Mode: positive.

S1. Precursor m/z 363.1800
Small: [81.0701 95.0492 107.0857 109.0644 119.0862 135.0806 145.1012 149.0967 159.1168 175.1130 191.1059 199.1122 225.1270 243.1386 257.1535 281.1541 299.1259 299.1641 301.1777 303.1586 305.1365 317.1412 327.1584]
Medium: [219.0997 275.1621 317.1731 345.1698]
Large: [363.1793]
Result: The ion is C20H27O6+. A better scan would help confirm this. It comes off at 6.6 min.

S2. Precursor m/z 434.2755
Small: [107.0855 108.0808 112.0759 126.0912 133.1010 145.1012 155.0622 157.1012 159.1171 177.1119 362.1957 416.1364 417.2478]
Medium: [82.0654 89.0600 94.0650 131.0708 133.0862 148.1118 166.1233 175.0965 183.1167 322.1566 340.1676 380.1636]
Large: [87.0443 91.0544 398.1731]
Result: The ion is C21H40NO8+. A better scan would help confirm this. It comes off at 6.7 min.
Fragment ions: 417.2478: C21H37O8+ (NH3 lost); 183.1167: C14H15+; 177.1119: C8H17O4+; 175.0965: C8H15O4+; 166.1233: C10H16NO+; 159.1171: C12H15+; 157.1012: C12H13+; 145.1012: C11H13+; 133.0862: C6H13O3+; 131.0708: C6H11O3+; 91.0544: C7H7+; 89.0600: C4H9O2+; 87.0443: C4H7O2+

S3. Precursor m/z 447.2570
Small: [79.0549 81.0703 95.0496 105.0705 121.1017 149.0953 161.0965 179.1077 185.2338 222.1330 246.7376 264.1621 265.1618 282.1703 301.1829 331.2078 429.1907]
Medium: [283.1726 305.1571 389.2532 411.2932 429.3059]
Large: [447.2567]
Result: The ion is C20H40NaO9+. This ion alone may not settle the call. It comes off at 6.7 min.

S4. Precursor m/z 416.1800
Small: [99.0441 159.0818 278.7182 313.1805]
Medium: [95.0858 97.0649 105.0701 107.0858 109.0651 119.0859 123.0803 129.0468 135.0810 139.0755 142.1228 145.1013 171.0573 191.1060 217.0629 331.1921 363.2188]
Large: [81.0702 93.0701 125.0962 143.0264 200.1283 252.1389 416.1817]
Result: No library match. No confident formula. Small ions: 145.1013 C11H13+, 142.1228 C8H16NO+, 135.0810 C9H11O+, 125.0962 C8H13O+, 123.0803 C8H11O+, 119.0859 C9H11+, 109.0651 C7H9O+, 107.0858 C8H11+, 105.0701 C8H9+, 99.0441 C5H7O2+, 97.0649 C6H9O+, 95.0858 C7H11+, 93.0701 C7H9+, 81.0702 C6H9+. It comes off at 6.7 min.

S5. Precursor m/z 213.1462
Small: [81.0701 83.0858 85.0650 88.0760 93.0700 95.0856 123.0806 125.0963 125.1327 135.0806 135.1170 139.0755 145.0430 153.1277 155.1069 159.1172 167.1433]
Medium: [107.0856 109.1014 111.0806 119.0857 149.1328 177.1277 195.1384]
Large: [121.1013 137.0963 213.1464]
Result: Ion formula probably C10H22NaO3+. This ion alone may not settle the call. It comes off at 6.7 min.

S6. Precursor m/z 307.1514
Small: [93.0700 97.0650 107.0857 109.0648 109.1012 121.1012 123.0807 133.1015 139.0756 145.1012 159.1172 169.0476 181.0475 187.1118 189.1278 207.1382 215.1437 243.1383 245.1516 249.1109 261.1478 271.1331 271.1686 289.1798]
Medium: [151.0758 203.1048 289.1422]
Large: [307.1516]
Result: C15H24NaO5+; most likely C15H24O5 as [M+Na]+. No structure assigned. A better scan would help confirm this. It comes off at 6.8 min.
Fragment ions: 307.1516: C15H24NaO5+ precursor; 289.1422: C15H22NaO4+ (H2O lost); 249.1109: C12H18NaO4+ (C3H6O lost); 245.1516: C14H22NaO2+ (CH2O3 lost); 215.1437: C15H19O+ (H5NaO4 lost); 207.1382: C13H19O2+; 203.1048: C11H16NaO2+; 189.1278: C13H17O+; 187.1118: C13H15O+; 181.0475: C7H10NaO4+; 169.0476: C6H10NaO4+; 159.1172: C12H15+; 151.0758: C9H11O2+; 145.1012: C11H13+; 139.0756: C8H11O2+; 133.1015: C10H13+; 123.0807: C8H11O+; 121.1012: C9H13+; 109.1012: C8H13+; 109.0648: C7H9O+; 107.0857: C8H11+; 97.0650: C6H9O+; 93.0700: C7H9+

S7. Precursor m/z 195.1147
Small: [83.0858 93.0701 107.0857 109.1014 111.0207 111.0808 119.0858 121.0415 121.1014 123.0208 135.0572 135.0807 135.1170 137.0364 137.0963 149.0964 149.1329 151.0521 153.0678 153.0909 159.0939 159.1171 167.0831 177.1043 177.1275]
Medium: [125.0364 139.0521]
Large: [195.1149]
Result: Tentatively Octylphosphonic acid, CCCCCCCCP(=O)(O)O or a related isomer (C8H19O3P, [M+H]+). Likely class: Organic phosphonic acids and derivatives. It comes off at 6.8 min.
Ranked candidates for C8H19O3P [M+H]+: Octylphosphonic acid, CCCCCCCCP(=O)(O)O, p=0.42; something else, p=0.58
Fragment ions: 195.1149: C8H20O3P+ precursor; 167.0831: C6H16O3P+ (C2H4 lost); 153.0678: C5H14O3P+ (C3H6 lost); 151.0521: C5H12O3P+ (C3H8 lost); 139.0521: C4H12O3P+ (C4H8 lost); 137.0364: C4H10O3P+ (C4H10 lost); 125.0364: C3H10O3P+ (C5H10 lost); 123.0208: C3H8O3P+ (C5H12 lost); 111.0207: C2H8O3P+ (C6H12 lost); 109.1014: C8H13+ (H7O3P lost); 107.0857: C8H11+ (H9O3P lost); 93.0701: C7H9+; 83.0858: C6H11+

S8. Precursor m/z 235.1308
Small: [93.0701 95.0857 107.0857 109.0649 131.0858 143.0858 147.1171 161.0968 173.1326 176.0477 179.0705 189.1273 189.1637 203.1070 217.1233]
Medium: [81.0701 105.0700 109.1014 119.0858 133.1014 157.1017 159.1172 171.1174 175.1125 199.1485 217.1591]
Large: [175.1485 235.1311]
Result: Ion formula probably C12H20NaO3+. It comes off at 6.8 min.
Fragment ions: 235.1311: C12H20NaO3+ precursor; 175.1125: C12H15O+ (H5NaO2 lost); 161.0968: C11H13O+ (CH7NaO2 lost); 159.1172: C12H15+ (H5NaO3 lost); 157.1017: C12H13+ (H7NaO3 lost); 147.1171: C11H15+ (CH5NaO3 lost); 143.0858: C11H11+ (CH9NaO3 lost); 133.1014: C10H13+; 131.0858: C10H11+; 119.0858: C9H11+; 109.1014: C8H13+; 109.0649: C7H9O+; 107.0857: C8H11+; 105.0700: C8H9+; 95.0857: C7H11+; 93.0701: C7H9+; 81.0701: C6H9+

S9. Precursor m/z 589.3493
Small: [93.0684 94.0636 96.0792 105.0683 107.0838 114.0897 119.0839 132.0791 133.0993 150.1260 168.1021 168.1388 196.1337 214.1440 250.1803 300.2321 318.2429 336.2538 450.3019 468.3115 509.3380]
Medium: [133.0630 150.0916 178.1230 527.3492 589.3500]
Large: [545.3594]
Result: Ion formula probably C32H49N2O8+. It comes off at 6.9 min.
Fragment ions: 589.3500: C32H49N2O8+ precursor; 545.3594: C31H49N2O6+ (CO2 lost); 527.3492: C31H47N2O5+ (CH2O3 lost); 468.3115: C29H42NO4+; 336.2538: C20H34NO3+; 196.1337: C11H18NO2+; 178.1230: C11H16NO+; 168.1021: C9H14NO2+; 150.0916: C9H12NO+

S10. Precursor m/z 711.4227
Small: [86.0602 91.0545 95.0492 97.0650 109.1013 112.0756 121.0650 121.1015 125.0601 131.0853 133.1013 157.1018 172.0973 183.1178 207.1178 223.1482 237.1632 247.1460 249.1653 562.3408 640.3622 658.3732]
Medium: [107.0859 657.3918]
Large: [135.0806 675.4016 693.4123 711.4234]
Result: Ion formula probably C40H59N2O9+. It comes off at 6.9 min.
Fragment ions: 711.4234: C40H59N2O9+ precursor; 693.4123: C40H57N2O8+ (H2O lost); 675.4016: C40H55N2O7+ (2 H2O lost); 658.3732: C40H52NO7+ (2 H2O + NH3 lost); 657.3918: C40H53N2O6+ (3 H2O lost); 223.1482: C17H19+; 135.0806: C9H11O+; 131.0853: C10H11+; 109.1013: C8H13+; 107.0859: C8H11+; 97.0650: C6H9O+

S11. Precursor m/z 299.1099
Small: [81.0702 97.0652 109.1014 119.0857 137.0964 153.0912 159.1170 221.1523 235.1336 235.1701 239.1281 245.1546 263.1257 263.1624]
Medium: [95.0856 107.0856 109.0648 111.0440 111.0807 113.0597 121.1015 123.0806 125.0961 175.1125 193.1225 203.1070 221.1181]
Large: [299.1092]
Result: Ion formula probably C12H20NaO7+. This ion alone may not settle the call. It comes off at 6.9 min.
Fragment ions: 299.1092: C12H20NaO7+ precursor; 153.0912: C9H13O2+; 137.0964: C9H13O+; 125.0961: C8H13O+; 123.0806: C8H11O+; 121.1015: C9H13+; 119.0857: C9H11+; 113.0597: C6H9O2+; 111.0807: C7H11O+; 111.0440: C6H7O2+; 109.1014: C8H13+; 109.0648: C7H9O+; 107.0856: C8H11+; 97.0652: C6H9O+; 95.0856: C7H11+; 81.0702: C6H9+

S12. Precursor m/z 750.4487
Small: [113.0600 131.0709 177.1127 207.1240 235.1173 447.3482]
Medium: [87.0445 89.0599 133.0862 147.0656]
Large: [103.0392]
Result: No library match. No confident formula. Small ions: 147.0656 C6H11O4+, 133.0862 C6H13O3+, 103.0392 C4H7O3+, 89.0599 C4H9O2+, 87.0445 C4H7O2+. Possible markers: 133.0862 (polyethylene glycol unit), 89.0599 (polyethylene glycol unit). It comes off at 6.9 min.

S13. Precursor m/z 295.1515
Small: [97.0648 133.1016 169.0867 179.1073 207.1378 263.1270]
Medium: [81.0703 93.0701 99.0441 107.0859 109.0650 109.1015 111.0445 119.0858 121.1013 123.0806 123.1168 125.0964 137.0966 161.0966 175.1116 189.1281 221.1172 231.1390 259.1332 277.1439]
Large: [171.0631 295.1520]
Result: Ion formula probably C14H24NaO5+. This ion alone may not settle the call. It comes off at 6.9 min.
Fragment ions: 295.1520: C14H24NaO5+ precursor; 221.1172: C13H17O3+ (CH7NaO2 lost); 207.1378: C13H19O2+ (CH5NaO3 lost); 189.1281: C13H17O+; 179.1073: C11H15O2+; 175.1116: C12H15O+; 171.0631: C6H12NaO4+; 169.0867: C9H13O3+; 161.0966: C11H13O+; 137.0966: C9H13O+; 133.1016: C10H13+; 125.0964: C8H13O+; 123.1168: C9H15+; 123.0806: C8H11O+; 121.1013: C9H13+; 119.0858: C9H11+; 111.0445: C6H7O2+; 109.1015: C8H13+; 109.0650: C7H9O+; 107.0859: C8H11+; 99.0441: C5H7O2+; 97.0648: C6H9O+; 93.0701: C7H9+; 81.0703: C6H9+

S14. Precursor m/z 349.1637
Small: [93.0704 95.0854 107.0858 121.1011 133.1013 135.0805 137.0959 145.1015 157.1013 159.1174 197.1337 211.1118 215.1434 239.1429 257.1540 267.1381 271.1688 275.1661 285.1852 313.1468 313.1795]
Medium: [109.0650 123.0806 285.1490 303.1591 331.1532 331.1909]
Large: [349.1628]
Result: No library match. No confident formula. Precursor loses H2O to 331.1532, CH2O2 to 303.1591. Small ions: 159.1174 C12H15+, 157.1013 C12H13+, 145.1015 C11H13+, 137.0959 C9H13O+, 135.0805 C9H11O+, 133.1013 C10H13+, 123.0806 C8H11O+, 121.1011 C9H13+, 109.0650 C7H9O+, 107.0858 C8H11+, 95.0854 C7H11+, 93.0704 C7H9+. It comes off at 6.9 min.

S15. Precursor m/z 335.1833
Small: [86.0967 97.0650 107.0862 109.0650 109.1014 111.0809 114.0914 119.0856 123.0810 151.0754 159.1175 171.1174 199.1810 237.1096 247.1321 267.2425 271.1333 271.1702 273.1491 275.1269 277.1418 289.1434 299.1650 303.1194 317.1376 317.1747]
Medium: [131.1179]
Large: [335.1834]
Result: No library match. Tentative formulas, best first: C15H23N6O3+ (69% of fragment height). Small ions: 171.1174 C13H15+, 159.1175 C12H15+, 131.1179 C6H15N2O+, 123.0810 C8H11O+, 119.0856 C9H11+, 114.0914 C6H12NO+, 111.0809 C7H11O+, 109.1014 C8H13+, 109.0650 C7H9O+, 107.0862 C8H11+, 97.0650 C6H9O+, 86.0967 C5H12N+. It comes off at 6.9 min.

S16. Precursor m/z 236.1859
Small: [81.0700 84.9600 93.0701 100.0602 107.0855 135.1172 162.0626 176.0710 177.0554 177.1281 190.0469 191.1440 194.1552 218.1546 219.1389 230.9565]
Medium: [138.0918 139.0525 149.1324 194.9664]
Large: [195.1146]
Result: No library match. No confident formula. It comes off at 6.9 min.

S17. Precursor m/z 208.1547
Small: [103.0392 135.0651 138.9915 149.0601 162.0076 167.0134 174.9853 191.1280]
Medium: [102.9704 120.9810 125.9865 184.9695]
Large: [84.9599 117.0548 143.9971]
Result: C9H22NO4+; most likely C9H18O4 as [M+NH4]+. No structure assigned. Some main peaks are unassigned, so the spectrum may be mixed. It comes off at 6.9 min.

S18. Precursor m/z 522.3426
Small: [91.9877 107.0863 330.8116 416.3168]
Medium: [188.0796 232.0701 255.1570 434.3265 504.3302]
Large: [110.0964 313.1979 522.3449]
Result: The ion is C29H48NO7+. A better scan would help confirm this. It comes off at 7.0 min.

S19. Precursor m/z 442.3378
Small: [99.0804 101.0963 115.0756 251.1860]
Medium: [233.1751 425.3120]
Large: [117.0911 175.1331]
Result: [M+NH4]+ of C21H44O8, probably PPG (7), CC(O)COC(C)COC(C)COC(C)COC(C)COC(C)COC(C)CO. It comes off at 7.0 min.
Ranked candidates for C21H44O8 [M+NH4]+: PPG (7), CC(O)COC(C)COC(C)COC(C)COC(C)COC(C)COC(C)CO, p=0.76; CC(O)COCC(C)OCC(C)OCC(C)OCC(C)OCC(C)OCC(C)O, p=0.04; something else, p=0.20
Fragment ions: 425.3120: C21H45O8+ (NH3 lost); 251.1860: C12H27O5+; 233.1751: C12H25O4+; 175.1331: C9H19O3+; 117.0911: C6H13O2+; 115.0756: C6H11O2+

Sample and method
Sample origin: Pseudo-nitzschia multiseries
MS platform: Q-Exactive
Sample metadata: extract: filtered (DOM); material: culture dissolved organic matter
Title: Pseudonitzschia Metabolomes
